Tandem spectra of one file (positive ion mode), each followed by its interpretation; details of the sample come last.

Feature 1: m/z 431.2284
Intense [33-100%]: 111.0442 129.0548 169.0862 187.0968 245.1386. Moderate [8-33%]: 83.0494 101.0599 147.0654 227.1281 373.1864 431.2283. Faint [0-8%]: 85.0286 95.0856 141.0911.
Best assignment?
Likely formula C21H34O9 ([M+H]+, ion C21H35O9+). (p = 0.84). Elutes at 7.2 min.

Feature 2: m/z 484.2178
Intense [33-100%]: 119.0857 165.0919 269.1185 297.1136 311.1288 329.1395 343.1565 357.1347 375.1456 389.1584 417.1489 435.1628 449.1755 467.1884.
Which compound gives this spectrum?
Likely formula C23H30O10 ([M+NH4]+, ion C23H34NO10+). Elutes at 7.5 min.

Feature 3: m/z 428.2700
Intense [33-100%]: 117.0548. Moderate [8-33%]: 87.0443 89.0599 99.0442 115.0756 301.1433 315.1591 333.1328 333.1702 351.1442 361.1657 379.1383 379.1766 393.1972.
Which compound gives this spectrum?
Fragments with one fitting formula: 117.0548 C5H9O3+, 115.0756 C6H11O2+, 99.0442 C5H7O2+, 89.0599 C4H9O2+, 87.0443 C4H7O2+. No confident formula. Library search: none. Elutes at 7.5 min.

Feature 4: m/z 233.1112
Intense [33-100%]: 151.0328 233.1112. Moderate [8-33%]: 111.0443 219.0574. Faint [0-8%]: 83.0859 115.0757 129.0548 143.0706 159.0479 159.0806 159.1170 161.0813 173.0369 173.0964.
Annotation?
[M+H]+ of C13H16N2S; a weak lead is N-Cyclohexyl-1,3-benzothiazol-2-amine, c1ccc2sc(NC3CCCCC3)nc2c1 or something close to it. A better scan would help confirm this. (p = 0.54). Elutes at 7.2 min.
Structure candidates for C13H16N2S [M+H]+, most likely first: N-Cyclohexyl-1,3-benzothiazol-2-amine, c1ccc2sc(NC3CCCCC3)nc2c1 (0.31) | 3-cyclohexyl-1H-benzimidazole-2-thione, S=c1[nH]c2ccccc2n1C1CCCCC1 (0.03) | none of these (0.66)

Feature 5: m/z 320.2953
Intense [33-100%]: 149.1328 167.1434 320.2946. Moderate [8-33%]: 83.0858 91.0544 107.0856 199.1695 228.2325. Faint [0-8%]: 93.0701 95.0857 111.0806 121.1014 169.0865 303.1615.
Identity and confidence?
Tentative composition C21H38NO+. (p = 0.79). Elutes at 7.6 min.
Structure candidates for C21H37NO [M+H]+, most likely first: CNC1(C)C=CC(C(C)CCC2C3(C)CCC(O3)C2(C)C)CC1 (0.13) | [CH2-][NH2+]C1(C)C=CC(C(C)CCC=C(C)CCC2OC2(C)C)CC1 (0.11) | CNC1(C)C=CC(C(C)CCC=C(C)CCC2OC2(C)C)CC1 (0.10) | none of these (0.66)

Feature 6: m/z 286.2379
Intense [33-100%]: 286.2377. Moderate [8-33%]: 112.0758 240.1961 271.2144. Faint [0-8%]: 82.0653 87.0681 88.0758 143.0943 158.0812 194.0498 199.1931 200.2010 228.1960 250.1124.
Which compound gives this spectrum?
Neutral losses: C2H6O to 240.1961. Peaks explained: 240.1961 C14H26NO2+, 228.1960 C13H26NO2+, 200.2010 C12H26NO+, 158.0812 C7H12NO3+, 112.0758 C6H10NO+, 88.0758 C4H10NO+. Tentative composition C16H32NO3+. (p = 0.75). Elutes at 7.6 min.

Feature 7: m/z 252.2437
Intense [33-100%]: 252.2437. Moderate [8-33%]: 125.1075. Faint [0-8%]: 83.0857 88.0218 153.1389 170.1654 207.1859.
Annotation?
Neutral losses: C2H7N to 207.1859. Tentatively 2,3-dicyclohexyl-1,1-dimethylguanidine, CN(C)C(=NC1CCCCC1)NC1CCCCC1 (C15H29N3, [M+H]+). Class: Organonitrogen compounds. (p = 0.51). Elutes at 7.5 min.
Structure candidates for C15H29N3 [M+H]+, most likely first: 2,3-dicyclohexyl-1,1-dimethylguanidine, CN(C)C(=NC1CCCCC1)NC1CCCCC1 (0.51) | none of these (0.49)

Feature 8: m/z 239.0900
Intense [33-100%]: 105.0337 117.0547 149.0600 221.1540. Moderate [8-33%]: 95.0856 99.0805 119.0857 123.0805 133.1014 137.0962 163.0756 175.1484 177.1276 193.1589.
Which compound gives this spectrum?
Fragments with one fitting formula: 137.0962 C9H13O+, 133.1014 C10H13+, 123.0805 C8H11O+, 119.0857 C9H11+, 117.0547 C5H9O3+, 99.0805 C6H11O+, 95.0856 C7H11+. No confident formula. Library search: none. Elutes at 7.6 min.

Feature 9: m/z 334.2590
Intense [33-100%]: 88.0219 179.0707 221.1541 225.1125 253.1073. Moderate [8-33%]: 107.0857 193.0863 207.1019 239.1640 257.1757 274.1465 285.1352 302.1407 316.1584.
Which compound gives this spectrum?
The ion is C17H36NO5+. A better scan would help confirm this. Elutes at 7.2 min.

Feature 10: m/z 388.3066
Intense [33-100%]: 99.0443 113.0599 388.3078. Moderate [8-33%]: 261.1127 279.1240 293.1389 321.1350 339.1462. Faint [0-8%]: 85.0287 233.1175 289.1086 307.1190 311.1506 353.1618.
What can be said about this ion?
Tentative composition C21H42NO5+. (p = 0.88). Elutes at 7.4 min.

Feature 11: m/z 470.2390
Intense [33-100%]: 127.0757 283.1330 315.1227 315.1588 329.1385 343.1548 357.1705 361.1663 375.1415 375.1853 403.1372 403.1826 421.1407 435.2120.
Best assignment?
Main product ions: 357.1705 C21H25O5+, 343.1548 C20H23O5+, 127.0757 C7H11O2+. Likely formula C23H32O9 ([M+NH4]+, ion C23H36NO9+). Much of the strong signal is not assigned to this ion. Elutes at 7.5 min.

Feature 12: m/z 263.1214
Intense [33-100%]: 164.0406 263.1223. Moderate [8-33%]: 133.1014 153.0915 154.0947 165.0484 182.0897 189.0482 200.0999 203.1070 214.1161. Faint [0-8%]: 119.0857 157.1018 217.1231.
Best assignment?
Fragments with one fitting formula: 157.1018 C12H13+, 133.1014 C10H13+, 119.0857 C9H11+. Candidate ion formulas, none certain: C14H19N2OS+ (56% of fragment height). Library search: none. Elutes at 7.2 min.

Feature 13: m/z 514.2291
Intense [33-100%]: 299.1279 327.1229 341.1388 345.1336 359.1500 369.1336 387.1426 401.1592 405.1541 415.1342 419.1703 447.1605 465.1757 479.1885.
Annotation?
Tentative composition C24H36NO11+. (p = 0.78). Elutes at 7.4 min.

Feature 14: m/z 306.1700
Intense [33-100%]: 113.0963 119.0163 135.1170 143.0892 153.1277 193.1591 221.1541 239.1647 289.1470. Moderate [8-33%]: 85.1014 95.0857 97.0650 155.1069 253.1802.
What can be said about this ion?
Likely formula C17H20O4 ([M+NH4]+, ion C17H24NO4+). A better scan would help confirm this. (p = 0.89). Elutes at 7.3 min.

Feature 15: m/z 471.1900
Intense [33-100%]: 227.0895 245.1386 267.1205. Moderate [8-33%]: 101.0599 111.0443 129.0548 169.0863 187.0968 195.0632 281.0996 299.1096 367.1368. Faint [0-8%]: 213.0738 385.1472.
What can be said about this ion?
Fragments with one fitting formula: 169.0863 C9H13O3+, 129.0548 C6H9O3+, 111.0443 C6H7O2+, 101.0599 C5H9O2+. No confident formula. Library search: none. Elutes at 7.2 min.

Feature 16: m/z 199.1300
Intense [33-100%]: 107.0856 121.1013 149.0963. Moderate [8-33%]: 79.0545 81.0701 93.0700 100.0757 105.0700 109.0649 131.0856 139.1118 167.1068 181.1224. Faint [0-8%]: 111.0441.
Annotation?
No confident formula. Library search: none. Elutes at 7.6 min.

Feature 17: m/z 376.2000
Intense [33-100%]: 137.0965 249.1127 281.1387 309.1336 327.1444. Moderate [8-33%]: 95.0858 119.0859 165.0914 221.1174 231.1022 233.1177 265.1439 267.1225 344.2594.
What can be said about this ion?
Fragments with one fitting formula: 165.0914 C10H13O2+, 137.0965 C9H13O+, 119.0859 C9H11+, 95.0858 C7H11+. No confident formula. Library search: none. Elutes at 7.3 min.

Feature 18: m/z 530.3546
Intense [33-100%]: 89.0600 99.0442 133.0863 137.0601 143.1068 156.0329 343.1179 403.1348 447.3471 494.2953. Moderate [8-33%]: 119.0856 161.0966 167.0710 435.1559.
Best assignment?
Tentative composition C24H52NO11+. This ion alone may not settle the call. (p = 0.60). Elutes at 7.5 min.

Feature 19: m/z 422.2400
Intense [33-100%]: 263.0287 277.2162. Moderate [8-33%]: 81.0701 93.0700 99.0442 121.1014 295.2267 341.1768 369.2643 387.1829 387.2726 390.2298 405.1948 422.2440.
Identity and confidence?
Fragments with one fitting formula: 121.1014 C9H13+, 99.0442 C5H7O2+, 93.0700 C7H9+, 81.0701 C6H9+. No confident formula. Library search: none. Elutes at 7.5 min.

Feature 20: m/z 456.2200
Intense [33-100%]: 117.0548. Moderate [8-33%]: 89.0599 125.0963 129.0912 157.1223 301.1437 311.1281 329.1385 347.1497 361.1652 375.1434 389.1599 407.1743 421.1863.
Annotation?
Fragments with one fitting formula: 157.1223 C9H17O2+, 129.0912 C7H13O2+, 125.0963 C8H13O+, 117.0548 C5H9O3+, 89.0599 C4H9O2+. No confident formula. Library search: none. Elutes at 7.6 min.

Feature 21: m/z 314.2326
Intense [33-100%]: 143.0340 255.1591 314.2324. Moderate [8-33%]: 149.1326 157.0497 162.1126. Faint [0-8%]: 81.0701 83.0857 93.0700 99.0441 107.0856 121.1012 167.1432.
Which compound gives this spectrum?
Neutral losses: C3H9N to 255.1591. Peaks explained: 255.1591 C14H23O4+, 162.1126 C7H16NO3+, 157.0497 C7H9O4+, 149.1326 C11H17+, 143.0340 C6H7O4+, 107.0856 C8H11+. Likely formula C17H32NO4 ([M]+, ion C17H32NO4+). (p = 0.74). Elutes at 7.4 min.
Structure candidates for C17H32NO4 [M]+, most likely first: C=CCCCCCCCCC(=O)OC(C[N+](C)(C)C)C(=O)O (in silico) (0.17) | none of these (0.83)

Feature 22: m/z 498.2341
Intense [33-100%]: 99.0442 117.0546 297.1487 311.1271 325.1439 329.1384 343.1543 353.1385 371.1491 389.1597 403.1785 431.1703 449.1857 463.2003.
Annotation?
Likely formula C24H32O10 ([M+NH4]+, ion C24H36NO10+). (p = 0.83). Elutes at 7.5 min.

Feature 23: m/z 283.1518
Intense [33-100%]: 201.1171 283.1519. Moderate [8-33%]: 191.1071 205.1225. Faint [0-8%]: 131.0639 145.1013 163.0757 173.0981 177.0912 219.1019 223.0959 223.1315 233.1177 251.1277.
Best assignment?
The ion is C13H24NaO5+. This ion alone may not settle the call. Much of the strong signal is not assigned to this ion. Elutes at 7.2 min.

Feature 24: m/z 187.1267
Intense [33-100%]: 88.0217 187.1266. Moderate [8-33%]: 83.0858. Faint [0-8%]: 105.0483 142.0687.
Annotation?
Likely 3-cyclohexyl-1,1-dimethylthiourea, CN(C)C(=S)NC1CCCCC1 (C9H18N2S, [M+H]+). (p = 0.75). Elutes at 7.3 min.
Structure candidates for C9H18N2S [M+H]+, most likely first: 3-cyclohexyl-1,1-dimethylthiourea, CN(C)C(=S)NC1CCCCC1 (0.75) | none of these (0.25)

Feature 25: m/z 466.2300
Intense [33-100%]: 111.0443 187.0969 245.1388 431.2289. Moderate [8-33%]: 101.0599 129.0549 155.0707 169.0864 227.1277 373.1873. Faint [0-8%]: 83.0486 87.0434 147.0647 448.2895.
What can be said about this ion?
Assigned ions: 373.1873 C18H29O8+, 245.1388 C12H21O5+, 187.0969 C9H15O4+, 169.0864 C9H13O3+, 129.0549 C6H9O3+, 111.0443 C6H7O2+. Tentative composition C20H36NO11+. (p = 0.68). Elutes at 7.3 min.
Structure candidates for C20H32O11 [M+NH4]+, most likely first: CC(O)CC(=O)OC(C)CC(=O)OC(C)CC(=O)OC(C)CC(=O)OC(C)CC(=O)O (0.36) | none of these (0.64)

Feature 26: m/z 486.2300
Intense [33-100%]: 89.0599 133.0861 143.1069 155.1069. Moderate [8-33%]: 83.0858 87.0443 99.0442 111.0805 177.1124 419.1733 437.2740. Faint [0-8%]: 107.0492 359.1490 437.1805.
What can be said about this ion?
Fragments with one fitting formula: 155.1069 C9H15O2+, 143.1069 C8H15O2+, 133.0861 C6H13O3+, 111.0805 C7H11O+, 99.0442 C5H7O2+, 89.0599 C4H9O2+, 87.0443 C4H7O2+, 83.0858 C6H11+. No confident formula. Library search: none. Elutes at 7.4 min.

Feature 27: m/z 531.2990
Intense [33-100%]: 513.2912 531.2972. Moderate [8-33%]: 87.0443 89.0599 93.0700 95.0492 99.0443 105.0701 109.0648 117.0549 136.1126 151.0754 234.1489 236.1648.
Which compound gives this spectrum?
Fragments with one fitting formula: 136.1126 C9H14N+, 117.0549 C5H9O3+, 105.0701 C8H9+, 99.0443 C5H7O2+, 95.0492 C6H7O+, 93.0700 C7H9+, 89.0599 C4H9O2+, 87.0443 C4H7O2+. No confident formula. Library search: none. Elutes at 7.4 min.

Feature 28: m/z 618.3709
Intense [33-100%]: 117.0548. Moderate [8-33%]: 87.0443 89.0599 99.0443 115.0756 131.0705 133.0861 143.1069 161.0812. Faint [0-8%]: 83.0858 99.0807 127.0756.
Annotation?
Likely formula C27H52O14 ([M+NH4]+, ion C27H56NO14+). (p = 0.90). Elutes at 7.2 min.
Structure candidates for C27H52O14 [M+NH4]+, most likely first: C=COCCOCCOCCOCCOCCOCCOCCOCCOCCOCCOCCOCC(=O)OC (0.27) | C=COCCOCCOCCOCCOCCOCCOCCOCCOCCOCCOCCOCCC(=O)O (0.08) | CCCC(=O)OCCOCCOCCOCCOCCOCCOCCOCCOCCOCCOCC(=O)OC (0.05) | none of these (0.60)

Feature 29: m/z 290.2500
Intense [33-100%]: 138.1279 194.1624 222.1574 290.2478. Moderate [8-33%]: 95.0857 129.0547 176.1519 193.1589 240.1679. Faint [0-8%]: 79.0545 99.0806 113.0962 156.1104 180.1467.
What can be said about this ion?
Fragments with one fitting formula: 138.1279 C9H16N+, 95.0857 C7H11+, 79.0545 C6H7+. No confident formula. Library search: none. Elutes at 7.2 min.

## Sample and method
Source given for the study: environmental samples
Mass spectrometer: Q Exactive
Material: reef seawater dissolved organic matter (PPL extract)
Setting: coral reef, Moorea
Extract: solid-phase extraction (PPL)
Data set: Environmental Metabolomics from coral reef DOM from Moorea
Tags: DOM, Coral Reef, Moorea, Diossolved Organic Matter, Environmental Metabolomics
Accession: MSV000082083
